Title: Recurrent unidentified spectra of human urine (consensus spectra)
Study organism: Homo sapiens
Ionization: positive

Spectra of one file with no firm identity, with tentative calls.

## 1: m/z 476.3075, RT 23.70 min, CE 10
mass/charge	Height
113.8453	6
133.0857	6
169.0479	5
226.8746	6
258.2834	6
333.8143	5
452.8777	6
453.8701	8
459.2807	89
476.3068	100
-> [M+NH4]+ of C20H42O11, probably decaethylene glycol, OCCOCCOCCOCCOCCOCCOCCOCCOCCOCCO. A better scan would help confirm this. Confidence 0.78.
Possible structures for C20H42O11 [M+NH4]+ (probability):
- 78% decaethylene glycol, OCCOCCOCCOCCOCCOCCOCCOCCOCCOCCO
- 22% not listed
Fragment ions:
- m/z 476.3068 C20H46NO11+ (precursor)
- m/z 459.2807 C20H43O11+ (loss of NH3)
- m/z 133.0857 C6H13O3+

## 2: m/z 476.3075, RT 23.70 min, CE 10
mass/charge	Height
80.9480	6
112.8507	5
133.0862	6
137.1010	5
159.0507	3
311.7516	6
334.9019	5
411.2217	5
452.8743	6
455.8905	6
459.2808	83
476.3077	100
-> [M+NH4]+ of C20H42O11, probably decaethylene glycol, OCCOCCOCCOCCOCCOCCOCCOCCOCCOCCO. A better scan would help confirm this. Confidence 0.78.
Possible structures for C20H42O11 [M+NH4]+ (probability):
- 78% decaethylene glycol, OCCOCCOCCOCCOCCOCCOCCOCCOCCOCCO
- 22% not listed
Fragment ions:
- m/z 476.3077 C20H46NO11+ (precursor)
- m/z 459.2808 C20H43O11+ (loss of NH3)
- m/z 133.0862 C6H13O3+

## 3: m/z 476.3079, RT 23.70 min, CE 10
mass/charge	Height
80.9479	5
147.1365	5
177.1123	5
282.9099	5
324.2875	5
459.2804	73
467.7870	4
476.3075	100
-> [M+NH4]+ of C20H42O11, probably decaethylene glycol, OCCOCCOCCOCCOCCOCCOCCOCCOCCOCCO. A better scan would help confirm this. Confidence 0.78.
Possible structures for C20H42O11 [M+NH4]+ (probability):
- 78% decaethylene glycol, OCCOCCOCCOCCOCCOCCOCCOCCOCCOCCO
- 22% not listed
Fragment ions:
- m/z 476.3075 C20H46NO11+ (precursor)
- m/z 459.2804 C20H43O11+ (loss of NH3)
- m/z 177.1123 C8H17O4+

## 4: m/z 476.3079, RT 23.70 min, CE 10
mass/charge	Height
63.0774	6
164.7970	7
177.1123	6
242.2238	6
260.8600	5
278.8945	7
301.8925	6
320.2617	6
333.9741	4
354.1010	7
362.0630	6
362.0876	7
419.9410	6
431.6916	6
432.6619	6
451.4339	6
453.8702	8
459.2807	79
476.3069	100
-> [M+NH4]+ of C20H42O11, probably decaethylene glycol, OCCOCCOCCOCCOCCOCCOCCOCCOCCOCCO. A better scan would help confirm this. Confidence 0.78.
Possible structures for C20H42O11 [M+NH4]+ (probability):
- 78% decaethylene glycol, OCCOCCOCCOCCOCCOCCOCCOCCOCCOCCO
- 22% not listed
Fragment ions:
- m/z 476.3069 C20H46NO11+ (precursor)
- m/z 459.2807 C20H43O11+ (loss of NH3)
- m/z 177.1123 C8H17O4+

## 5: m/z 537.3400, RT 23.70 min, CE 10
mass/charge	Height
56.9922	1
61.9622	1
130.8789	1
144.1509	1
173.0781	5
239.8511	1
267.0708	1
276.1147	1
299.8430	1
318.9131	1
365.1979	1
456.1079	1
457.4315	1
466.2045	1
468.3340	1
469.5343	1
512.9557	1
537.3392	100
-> Tentative composition C28H50NaO8+. A better scan would help confirm this.

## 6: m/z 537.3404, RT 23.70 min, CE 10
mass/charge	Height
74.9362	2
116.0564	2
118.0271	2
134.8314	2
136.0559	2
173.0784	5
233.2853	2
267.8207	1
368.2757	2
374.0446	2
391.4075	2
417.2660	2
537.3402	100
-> Tentative composition C28H50NaO8+. A better scan would help confirm this.

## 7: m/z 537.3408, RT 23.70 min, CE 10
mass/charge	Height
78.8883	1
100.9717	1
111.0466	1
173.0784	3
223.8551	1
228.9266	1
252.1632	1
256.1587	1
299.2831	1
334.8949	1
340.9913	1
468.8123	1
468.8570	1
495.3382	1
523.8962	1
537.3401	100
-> Tentative composition C28H50NaO8+. A better scan would help confirm this.

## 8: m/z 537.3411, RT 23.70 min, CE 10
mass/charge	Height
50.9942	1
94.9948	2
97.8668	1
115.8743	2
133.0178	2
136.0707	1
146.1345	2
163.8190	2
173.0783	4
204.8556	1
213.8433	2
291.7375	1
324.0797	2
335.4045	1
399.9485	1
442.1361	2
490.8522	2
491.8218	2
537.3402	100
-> Tentative composition C28H50NaO8+. A better scan would help confirm this.

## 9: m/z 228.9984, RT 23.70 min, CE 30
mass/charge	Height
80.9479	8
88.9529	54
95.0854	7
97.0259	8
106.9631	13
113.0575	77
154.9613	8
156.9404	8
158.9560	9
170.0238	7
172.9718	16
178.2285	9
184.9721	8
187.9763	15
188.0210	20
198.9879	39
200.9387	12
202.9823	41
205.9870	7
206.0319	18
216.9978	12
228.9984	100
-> Mass differences fit CH2O to 198.9879.

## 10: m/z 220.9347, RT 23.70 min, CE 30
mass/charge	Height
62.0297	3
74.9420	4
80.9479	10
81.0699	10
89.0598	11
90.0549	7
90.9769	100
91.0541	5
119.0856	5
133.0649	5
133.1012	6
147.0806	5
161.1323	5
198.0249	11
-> Unknown.

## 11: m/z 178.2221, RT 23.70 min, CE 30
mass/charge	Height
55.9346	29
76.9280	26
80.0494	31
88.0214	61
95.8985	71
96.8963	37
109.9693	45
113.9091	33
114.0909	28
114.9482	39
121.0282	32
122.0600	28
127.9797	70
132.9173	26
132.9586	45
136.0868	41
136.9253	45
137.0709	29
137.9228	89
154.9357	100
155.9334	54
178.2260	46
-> Unknown.

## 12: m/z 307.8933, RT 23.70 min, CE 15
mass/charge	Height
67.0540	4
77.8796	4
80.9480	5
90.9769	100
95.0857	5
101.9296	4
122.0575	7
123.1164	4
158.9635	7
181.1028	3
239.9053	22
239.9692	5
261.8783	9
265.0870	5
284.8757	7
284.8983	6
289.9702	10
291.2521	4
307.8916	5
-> Reads as inorganic or metal-containing ion. Confidence 0.80.

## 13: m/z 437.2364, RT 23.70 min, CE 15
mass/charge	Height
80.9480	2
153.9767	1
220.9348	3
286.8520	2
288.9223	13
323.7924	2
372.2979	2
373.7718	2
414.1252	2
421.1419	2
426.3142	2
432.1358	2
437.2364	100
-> Tentative composition C18H38NaO10+. This ion alone may not settle the call.

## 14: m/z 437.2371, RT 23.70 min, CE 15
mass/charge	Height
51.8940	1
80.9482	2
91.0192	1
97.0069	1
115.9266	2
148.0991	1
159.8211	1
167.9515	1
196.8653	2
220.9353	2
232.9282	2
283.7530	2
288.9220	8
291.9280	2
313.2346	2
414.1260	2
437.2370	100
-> Tentative composition C18H38NaO10+. This ion alone may not settle the call.

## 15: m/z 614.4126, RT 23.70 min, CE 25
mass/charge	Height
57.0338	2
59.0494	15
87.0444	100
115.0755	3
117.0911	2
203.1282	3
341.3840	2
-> Tentative composition C29H60NO12+. Confidence 0.52.
Fragment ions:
- m/z 87.0444 C4H7O2+
- m/z 59.0494 C3H7O+

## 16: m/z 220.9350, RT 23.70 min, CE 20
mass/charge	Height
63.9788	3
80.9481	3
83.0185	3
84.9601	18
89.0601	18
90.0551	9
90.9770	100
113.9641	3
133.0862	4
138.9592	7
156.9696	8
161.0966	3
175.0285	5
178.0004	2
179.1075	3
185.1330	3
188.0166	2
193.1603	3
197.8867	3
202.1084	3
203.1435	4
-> Unassigned.

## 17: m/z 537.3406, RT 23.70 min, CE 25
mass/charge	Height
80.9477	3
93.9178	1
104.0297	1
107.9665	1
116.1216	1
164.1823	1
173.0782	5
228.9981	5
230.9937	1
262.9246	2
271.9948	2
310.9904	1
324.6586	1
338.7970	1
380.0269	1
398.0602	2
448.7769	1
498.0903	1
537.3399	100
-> Tentative composition C28H50NaO8+. A better scan would help confirm this.

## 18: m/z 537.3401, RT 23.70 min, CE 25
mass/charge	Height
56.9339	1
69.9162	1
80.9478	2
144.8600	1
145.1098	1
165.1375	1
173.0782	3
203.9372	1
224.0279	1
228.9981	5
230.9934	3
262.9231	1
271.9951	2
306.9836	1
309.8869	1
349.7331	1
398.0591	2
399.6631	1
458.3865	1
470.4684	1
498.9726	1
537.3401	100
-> Tentative composition C28H50NaO8+. A better scan would help confirm this.

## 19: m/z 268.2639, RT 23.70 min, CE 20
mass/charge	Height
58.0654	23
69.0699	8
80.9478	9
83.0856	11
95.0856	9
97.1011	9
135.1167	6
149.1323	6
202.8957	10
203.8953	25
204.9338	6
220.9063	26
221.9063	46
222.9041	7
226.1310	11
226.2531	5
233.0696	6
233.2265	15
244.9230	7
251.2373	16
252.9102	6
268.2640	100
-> Tentative composition C17H34NO+. The call may need more than this one scan.

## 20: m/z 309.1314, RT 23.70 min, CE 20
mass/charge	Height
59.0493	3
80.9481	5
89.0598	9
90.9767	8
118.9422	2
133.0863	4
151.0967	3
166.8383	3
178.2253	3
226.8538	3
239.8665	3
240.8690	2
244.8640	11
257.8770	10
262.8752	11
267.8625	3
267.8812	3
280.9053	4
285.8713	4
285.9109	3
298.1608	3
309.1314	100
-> By mass alone: 151.0967 C6H15O4+, 133.0863 C6H13O3+, 89.0598 C4H9O2+, 59.0493 C3H7O+. Commonly read as 133.0863 (polyethylene glycol unit), 89.0598 (polyethylene glycol unit), though other structures fit.

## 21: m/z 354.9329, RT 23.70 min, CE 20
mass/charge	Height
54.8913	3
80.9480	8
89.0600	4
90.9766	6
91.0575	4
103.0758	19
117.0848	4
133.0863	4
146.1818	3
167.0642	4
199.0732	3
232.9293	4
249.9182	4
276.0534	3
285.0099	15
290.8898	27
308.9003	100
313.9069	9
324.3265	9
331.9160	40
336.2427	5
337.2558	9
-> Reads as inorganic or metal-containing ion. Confidence 0.80.

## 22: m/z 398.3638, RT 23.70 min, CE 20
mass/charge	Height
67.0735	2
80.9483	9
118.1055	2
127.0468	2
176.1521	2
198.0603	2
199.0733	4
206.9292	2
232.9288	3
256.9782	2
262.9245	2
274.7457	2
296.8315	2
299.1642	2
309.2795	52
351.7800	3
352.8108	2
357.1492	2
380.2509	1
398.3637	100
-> Tentative composition C24H48NO3+. A better scan would help confirm this. Confidence 0.79.
Fragment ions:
- m/z 398.3637 C24H48NO3+ (precursor)
- m/z 309.2795 C20H37O2+ (loss of C4H11NO)
